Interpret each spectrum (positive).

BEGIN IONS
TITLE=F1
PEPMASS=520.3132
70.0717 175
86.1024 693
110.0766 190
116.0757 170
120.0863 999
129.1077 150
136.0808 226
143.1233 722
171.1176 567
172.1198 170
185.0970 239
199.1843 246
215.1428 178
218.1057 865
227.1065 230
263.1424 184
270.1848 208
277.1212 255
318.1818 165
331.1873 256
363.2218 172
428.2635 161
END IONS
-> No formula scored well. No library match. It comes off at 3.8 min.

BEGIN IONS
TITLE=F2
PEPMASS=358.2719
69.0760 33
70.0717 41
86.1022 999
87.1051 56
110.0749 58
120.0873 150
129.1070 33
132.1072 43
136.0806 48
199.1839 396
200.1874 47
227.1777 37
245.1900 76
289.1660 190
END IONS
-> Ion formula probably C18H36N3O4+. Some main peaks are unassigned, so the spectrum may be mixed. It comes off at 3.6 min.

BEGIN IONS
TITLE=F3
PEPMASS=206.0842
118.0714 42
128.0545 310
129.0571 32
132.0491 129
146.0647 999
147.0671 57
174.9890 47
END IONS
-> Ion formula probably C11H12NO3+. Some main peaks are unassigned, so the spectrum may be mixed. It comes off at 3.7 min.

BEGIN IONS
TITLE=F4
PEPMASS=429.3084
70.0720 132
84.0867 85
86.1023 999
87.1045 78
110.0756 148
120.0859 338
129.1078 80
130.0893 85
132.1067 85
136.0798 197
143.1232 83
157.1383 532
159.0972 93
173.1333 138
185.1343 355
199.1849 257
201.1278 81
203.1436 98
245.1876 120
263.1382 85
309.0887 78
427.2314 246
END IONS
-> C21H41N4O5+; most likely C21H40N4O5 as [M+H]+. No structure assigned. Some main peaks are unassigned, so the spectrum may be mixed. It comes off at 3.8 min.

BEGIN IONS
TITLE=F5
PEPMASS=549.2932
86.1021 79
100.0809 124
116.0755 292
120.0858 215
121.0883 30
146.0859 999
147.0888 64
159.0957 71
213.1635 35
239.1793 175 C18H23+
241.1593 49 C17H21O+
259.1692 730
260.1716 113
263.1422 428
264.1447 89
267.1739 60
287.1633 373
288.1667 58
434.2300 48 C22H32N3O6+ (C5H9NO2 lost)
END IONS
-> Ion formula probably C27H41N4O8+. It comes off at 3.7 min.

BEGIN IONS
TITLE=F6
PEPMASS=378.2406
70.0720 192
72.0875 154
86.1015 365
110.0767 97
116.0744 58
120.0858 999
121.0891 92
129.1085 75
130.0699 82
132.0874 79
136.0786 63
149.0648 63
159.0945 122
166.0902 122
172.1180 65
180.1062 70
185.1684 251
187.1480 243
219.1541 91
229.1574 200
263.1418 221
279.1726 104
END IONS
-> Ion formula probably C20H32N3O4+. Some main peaks are unassigned, so the spectrum may be mixed. It comes off at 3.7 min.

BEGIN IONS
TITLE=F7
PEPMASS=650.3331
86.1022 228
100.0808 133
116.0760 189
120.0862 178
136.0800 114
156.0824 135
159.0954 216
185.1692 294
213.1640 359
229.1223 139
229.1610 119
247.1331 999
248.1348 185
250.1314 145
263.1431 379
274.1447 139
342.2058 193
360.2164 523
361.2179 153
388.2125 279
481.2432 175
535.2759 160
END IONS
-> Ranked ion formulas (unconfirmed): C30H53NO12P+, score 0.15. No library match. It comes off at 3.8 min.

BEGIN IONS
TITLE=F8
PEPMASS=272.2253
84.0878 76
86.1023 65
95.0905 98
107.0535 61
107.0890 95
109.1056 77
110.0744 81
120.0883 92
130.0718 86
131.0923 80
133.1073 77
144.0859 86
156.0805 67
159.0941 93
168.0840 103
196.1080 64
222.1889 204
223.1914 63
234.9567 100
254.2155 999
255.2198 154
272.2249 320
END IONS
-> Ion formula probably C15H30NO3+. A better scan would help confirm this. It comes off at 3.8 min.

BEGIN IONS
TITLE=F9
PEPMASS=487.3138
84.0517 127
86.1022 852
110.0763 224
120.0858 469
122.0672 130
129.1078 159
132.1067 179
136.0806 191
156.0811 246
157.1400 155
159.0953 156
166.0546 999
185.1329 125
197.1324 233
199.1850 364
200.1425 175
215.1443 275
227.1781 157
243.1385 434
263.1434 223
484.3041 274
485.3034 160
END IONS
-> Ion formula probably C23H43N4O7+. A better scan would help confirm this. It comes off at 3.8 min.

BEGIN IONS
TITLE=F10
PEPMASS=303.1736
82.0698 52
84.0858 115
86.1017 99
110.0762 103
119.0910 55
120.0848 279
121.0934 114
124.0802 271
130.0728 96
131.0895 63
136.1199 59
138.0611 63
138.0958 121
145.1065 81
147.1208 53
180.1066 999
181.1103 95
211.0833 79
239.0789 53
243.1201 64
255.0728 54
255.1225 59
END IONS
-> Ion formula probably C17H23N2O3+. A better scan would help confirm this. Some main peaks are unassigned, so the spectrum may be mixed. It comes off at 3.8 min.

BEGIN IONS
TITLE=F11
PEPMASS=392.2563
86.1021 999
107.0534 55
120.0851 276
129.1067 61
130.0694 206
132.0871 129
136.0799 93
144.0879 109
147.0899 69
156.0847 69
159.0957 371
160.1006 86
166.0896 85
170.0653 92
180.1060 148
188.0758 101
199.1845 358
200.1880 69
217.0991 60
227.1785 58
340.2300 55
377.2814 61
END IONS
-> C21H34N3O4+; most likely C21H33N3O4 as [M+H]+. No structure assigned. Some main peaks are unassigned, so the spectrum may be mixed. It comes off at 3.8 min.

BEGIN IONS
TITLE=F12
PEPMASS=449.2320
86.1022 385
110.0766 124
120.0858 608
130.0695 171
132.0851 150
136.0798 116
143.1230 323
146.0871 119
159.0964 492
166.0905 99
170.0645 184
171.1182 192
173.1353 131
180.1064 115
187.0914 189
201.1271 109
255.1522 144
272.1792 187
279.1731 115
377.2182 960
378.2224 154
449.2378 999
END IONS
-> No formula scored well. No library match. It comes off at 3.8 min.

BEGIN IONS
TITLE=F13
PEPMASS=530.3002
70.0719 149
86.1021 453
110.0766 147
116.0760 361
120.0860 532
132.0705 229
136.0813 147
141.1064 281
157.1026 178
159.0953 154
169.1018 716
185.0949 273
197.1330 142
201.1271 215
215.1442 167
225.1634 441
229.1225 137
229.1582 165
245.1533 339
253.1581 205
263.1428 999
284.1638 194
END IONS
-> No formula scored well. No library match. It comes off at 3.7 min.

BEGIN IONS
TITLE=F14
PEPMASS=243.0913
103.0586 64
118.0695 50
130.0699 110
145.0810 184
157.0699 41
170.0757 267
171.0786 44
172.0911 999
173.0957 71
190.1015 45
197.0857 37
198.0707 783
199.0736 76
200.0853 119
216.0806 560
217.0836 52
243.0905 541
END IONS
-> Composition C12H11N4O2+; not identified further. A better scan would help confirm this. Some main peaks are unassigned, so the spectrum may be mixed. It comes off at 3.7 min.

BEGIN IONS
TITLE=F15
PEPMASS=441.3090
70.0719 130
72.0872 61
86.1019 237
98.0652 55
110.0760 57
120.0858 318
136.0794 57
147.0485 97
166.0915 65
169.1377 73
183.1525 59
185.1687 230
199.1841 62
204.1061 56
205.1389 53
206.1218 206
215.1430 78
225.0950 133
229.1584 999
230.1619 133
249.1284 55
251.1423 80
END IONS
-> Ion formula probably C22H41N4O5+. A better scan would help confirm this. It comes off at 3.7 min.

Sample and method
Organism or sample type: Mus musculus
Instrument: impact
Extract: 50% methanol
Health: Chagas disease (infected)
Time: day 64 post-infection
Material: feces
Method: LC-MS C18 positive ESI, maXis Impact
Infection phase: post
Latitude and longitude as deposited: 32.84 N, 117.26 W
Treatment: Trypanosoma cruzi infection (CL+Luc)
Tags: Chagas, fecal, Trypanosoma cruzi
